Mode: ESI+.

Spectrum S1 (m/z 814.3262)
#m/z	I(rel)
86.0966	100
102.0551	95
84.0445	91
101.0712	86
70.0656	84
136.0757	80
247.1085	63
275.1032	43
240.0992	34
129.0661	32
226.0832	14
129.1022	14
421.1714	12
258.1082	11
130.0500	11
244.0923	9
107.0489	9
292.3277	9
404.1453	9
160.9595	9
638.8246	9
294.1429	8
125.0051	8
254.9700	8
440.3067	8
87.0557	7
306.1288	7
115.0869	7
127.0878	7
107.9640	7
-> Tentative composition C37H48N7O14+. Likely class: Polypeptides. (p = 0.57). tR 2.7 min.
Ranked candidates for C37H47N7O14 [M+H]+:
- CC(NC(=O)CNC(=O)C(Cc1ccc(O)cc1)NC(=O)C(CCC(=O)O)NC(=O)C(Cc1ccc(O)cc1)NC(=O)C(N)CC(=O)O)C(=O)N1CCCC1C(=O)O (9%)
- CC(NC(=O)C(CO)NC(=O)C(C)NC(=O)C(CCC(=O)O)NC(=O)C(Cc1ccc(O)cc1)NC(=O)C1CCC(=O)N1)C(=O)NC(Cc1ccc(O)cc1)C(=O)O (in silico) (4%)
- none of these (87%)
Peak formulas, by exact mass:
- 258.1082 C10H16N3O5+
- 247.1085 C13H15N2O3+
- 244.0923 C9H14N3O5+
- 136.0757 C8H10NO+
- 130.0500 C5H8NO3+
- 129.1022 C6H13N2O+
- 129.0661 C5H9N2O2+
- 115.0869 C5H11N2O+
- 107.0489 C7H7O+
- 102.0551 C4H8NO2+
- 101.0712 C4H9N2O+
- 87.0557 C3H7N2O+
- 86.0966 C5H12N+
- 84.0445 C4H6NO+
- 70.0656 C4H8N+

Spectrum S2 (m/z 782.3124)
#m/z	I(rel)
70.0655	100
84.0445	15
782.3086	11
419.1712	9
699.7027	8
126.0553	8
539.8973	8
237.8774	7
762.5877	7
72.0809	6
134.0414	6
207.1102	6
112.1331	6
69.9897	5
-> Small ions: 126.0553 C6H8NO2+, 84.0445 C4H6NO+, 72.0809 C4H10N+, 70.0655 C4H8N+. Possible markers: 70.0655 (proline immonium). tR 3.0 min.

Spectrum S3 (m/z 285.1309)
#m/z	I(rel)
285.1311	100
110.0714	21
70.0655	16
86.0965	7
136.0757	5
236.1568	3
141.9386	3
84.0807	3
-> Small ions: 136.0757 C8H10NO+, 110.0714 C5H8N3+, 86.0965 C5H12N+, 84.0807 C5H10N+, 70.0655 C4H8N+. Possible markers: 136.0757 (tyrosine immonium), 110.0714 (histidine immonium), 86.0965 (leucine or isoleucine immonium). Ranked ion formulas (unconfirmed): C10H17N6O4+ (81% of fragment height). tR 3.0 min.

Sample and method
Species: Homo sapiens
MS platform: Q Exactive
Time: 12:00 h
Extract: 80% methanol
Material: saliva
Data set: SEED - Saliva Dataset
Keywords: saliva, human, SEED
